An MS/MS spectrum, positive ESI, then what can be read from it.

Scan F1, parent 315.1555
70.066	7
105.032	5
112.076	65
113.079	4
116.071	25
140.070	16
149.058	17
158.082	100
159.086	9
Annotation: Tentative composition C14H23N2O6+. Confidence 0.87. Elutes at 0.7 min.
Peak formulas, by exact mass: m/z 70.066 C4H8N+ | m/z 112.076 C6H10NO+ | m/z 116.071 C5H10NO2+ | m/z 140.070 C7H10NO2+ | m/z 158.082 C7H12NO3+

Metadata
Source given for the study: food metagenome
Acquired on: maXis
Method: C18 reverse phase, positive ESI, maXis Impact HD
Extract: ethanol-water
Material: food
Title: GFOP - Food - Plate1-26;28
